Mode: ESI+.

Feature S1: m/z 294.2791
55.055 = 0.055 (C4H7+)
67.055 = 0.050 (C5H7+)
69.070 = 0.079 (C5H9+)
81.070 = 0.069 (C6H9+)
83.086 = 0.103 (C6H11+)
95.086 = 0.106 (C7H11+)
109.101 = 0.081 (C8H13+)
224.261 = 0.138
265.252 = 0.068 (C18H33O+)
294.279 = 1.000 (precursor)
ID: The ion is C19H36NO+. Retention time: 6.1 min.

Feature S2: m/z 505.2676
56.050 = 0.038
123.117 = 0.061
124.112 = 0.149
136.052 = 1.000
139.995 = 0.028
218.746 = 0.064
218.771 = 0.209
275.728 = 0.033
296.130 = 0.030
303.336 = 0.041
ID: Fragments with one fitting formula: 124.112 C8H14N+, 123.117 C9H15+. Candidate ion formulas, none certain: C23H42N2O8P+ 0.33. Retention time: 6.1 min.

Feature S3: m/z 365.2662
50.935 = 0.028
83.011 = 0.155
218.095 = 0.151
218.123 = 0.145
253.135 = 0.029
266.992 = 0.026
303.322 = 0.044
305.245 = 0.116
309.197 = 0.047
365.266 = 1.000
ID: The ion is C20H38NaO4+. This scan alone may not settle the call. Retention time: 6.1 min.

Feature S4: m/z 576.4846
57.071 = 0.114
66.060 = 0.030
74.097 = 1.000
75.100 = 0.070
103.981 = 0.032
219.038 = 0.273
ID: Fragments with one fitting formula: 74.097 C4H12N+, 57.071 C4H9+. Candidate ion formulas, none certain: C32H66NO7+ 0.40. Retention time: 6.3 min.

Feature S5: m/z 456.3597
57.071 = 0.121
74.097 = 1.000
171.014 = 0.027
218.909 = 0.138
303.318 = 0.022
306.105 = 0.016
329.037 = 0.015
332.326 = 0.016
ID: Fragments with one fitting formula: 74.097 C4H12N+, 57.071 C4H9+. Candidate ion formulas, none certain: C26H51NO3P+ 0.12. Retention time: 6.4 min.

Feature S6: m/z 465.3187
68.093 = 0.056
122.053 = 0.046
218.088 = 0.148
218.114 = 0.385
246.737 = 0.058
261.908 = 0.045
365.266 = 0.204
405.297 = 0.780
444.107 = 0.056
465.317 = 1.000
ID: Best ion formula, uncertain: C25H46NaO6+. Retention time: 6.4 min.

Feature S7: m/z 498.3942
57.071 = 0.111 (C4H9+)
74.097 = 1.000 (C4H12N+)
145.010 = 0.025
209.883 = 0.024
218.029 = 0.265
221.110 = 0.023
254.732 = 0.026
272.787 = 0.023
287.895 = 0.026
303.329 = 0.045
ID: Best ion formula, uncertain: C32H52NO3+. This scan alone may not settle the call. Retention time: 6.4 min.

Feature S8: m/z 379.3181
83.011 = 0.312 (C2H4NaO2+)
167.096 = 0.029
245.778 = 0.033
319.297 = 0.053 (C20H40NaO+)
379.318 = 1.000 (precursor)
ID: Best ion formula, uncertain: C22H44NaO3+. Retention time: 6.4 min.

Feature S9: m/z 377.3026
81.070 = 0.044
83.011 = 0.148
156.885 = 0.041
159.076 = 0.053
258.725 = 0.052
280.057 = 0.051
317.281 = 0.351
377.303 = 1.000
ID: Best ion formula, uncertain: C22H42NaO3+. Retention time: 6.4 min.

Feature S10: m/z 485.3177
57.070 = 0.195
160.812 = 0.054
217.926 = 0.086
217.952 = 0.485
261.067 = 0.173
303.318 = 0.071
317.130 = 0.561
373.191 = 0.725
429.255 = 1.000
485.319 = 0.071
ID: Best ion formula, uncertain: C30H46O3P+. Retention time: 6.5 min.

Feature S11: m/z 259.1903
55.055 = 0.140 (C4H7+)
57.071 = 0.308 (C4H9+)
71.086 = 0.335 (C5H11+)
83.050 = 0.200 (C5H7O+)
101.060 = 1.000 (C5H9O2+)
111.044 = 0.681 (C6H7O2+)
129.055 = 0.772 (C6H9O3+)
147.065 = 0.661 (C6H11O4+)
217.846 = 0.316
217.873 = 0.144
ID: [M+H]+ of C14H26O4; probably Mono(2-ethylhexyl) adipate, CCCCC(CC)COC(=O)CCCCC(=O)O or a near isomer. Likely class: Fatty Acyls. Retention time: 6.5 min.
Possible structures for C14H26O4 [M+H]+ (probability): 28% Mono(2-ethylhexyl) adipate, CCCCC(CC)COC(=O)CCCCC(=O)O; 4% Diisobutyl adipate, CC(C)COC(=O)CCCCC(=O)OCC(C)C; 68% something else

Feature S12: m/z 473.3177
57.071 = 0.184 (C4H9+)
147.809 = 0.018
217.920 = 0.078
217.946 = 0.113
249.067 = 0.487 (C13H14O3P+)
303.336 = 0.021
305.090 = 0.030
305.130 = 0.587 (C17H22O3P+)
361.192 = 1.000
417.257 = 0.143 (C25H38O3P+)
ID: C29H46O3P+; most likely C29H45O3P as [M+H]+. No structure assigned. Retention time: 6.5 min.
Possible structures for C29H45O3P [M+H]+ (probability): 25% CC(C)(C)c1ccc(OP(C)(=O)Oc2ccc(C(C)(C)C)cc2C(C)(C)C)c(C(C)(C)C)c1; 14% bis(2,4-ditert-butylphenyl) methyl phosphite, COP(Oc1ccc(C(C)(C)C)cc1C(C)(C)C)Oc1ccc(C(C)(C)C)cc1C(C)(C)C; 11% Cc1cc(C(C)(C)C)c(OP(O)Oc2ccc(C(C)(C)C)cc2C(C)(C)C)c(C(C)(C)C)c1; 50% something else

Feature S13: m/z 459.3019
57.071 = 0.342 (C4H9+)
95.050 = 0.046
147.117 = 0.033
159.020 = 0.015
235.032 = 0.016
235.052 = 0.811 (C12H12O3P+)
291.114 = 0.827 (C16H20O3P+)
347.138 = 0.015
347.177 = 1.000 (C20H28O3P+)
403.239 = 0.055
ID: C28H44O3P+; most likely C28H43O3P as [M+H]+. No structure assigned. Likely class: Benzene and substituted derivatives. Retention time: 6.5 min.
Possible structures for C28H43O3P [M+H]+ (probability): 49% bis(2,4-ditert-butylphenyl) hydrogen phosphite, CC(C)(C)c1ccc(OP(O)Oc2ccc(C(C)(C)C)cc2C(C)(C)C)c(C(C)(C)C)c1; 3% bis(3,5-ditert-butylphenyl) hydrogen phosphite, CC(C)(C)c1cc(OP(O)Oc2cc(C(C)(C)C)cc(C(C)(C)C)c2)cc(C(C)(C)C)c1; 3% bis(3,4-ditert-butylphenyl) hydrogen phosphite, CC(C)(C)c1ccc(OP(O)Oc2ccc(C(C)(C)C)c(C(C)(C)C)c2)cc1C(C)(C)C; 45% something else

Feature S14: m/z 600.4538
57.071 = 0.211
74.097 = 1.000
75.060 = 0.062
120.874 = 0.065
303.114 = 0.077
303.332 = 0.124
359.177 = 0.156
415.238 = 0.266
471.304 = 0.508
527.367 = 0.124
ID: Fragments with one fitting formula: 74.097 C4H12N+, 57.071 C4H9+. Retention time: 6.7 min.

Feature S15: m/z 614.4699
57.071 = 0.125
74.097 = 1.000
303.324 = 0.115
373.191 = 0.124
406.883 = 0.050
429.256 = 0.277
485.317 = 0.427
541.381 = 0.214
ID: Fragments with one fitting formula: 74.097 C4H12N+, 57.071 C4H9+. Retention time: 6.8 min.

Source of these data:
The study covers: Botrytis cinerea, Bacillus subtilis
Mass spectrometer: Q Exactive HF
Preparation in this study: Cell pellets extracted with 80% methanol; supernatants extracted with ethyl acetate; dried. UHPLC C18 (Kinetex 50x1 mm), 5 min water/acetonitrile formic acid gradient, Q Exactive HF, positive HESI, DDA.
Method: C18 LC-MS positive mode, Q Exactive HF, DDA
Title: Botrytis-Bacillus - Interaction
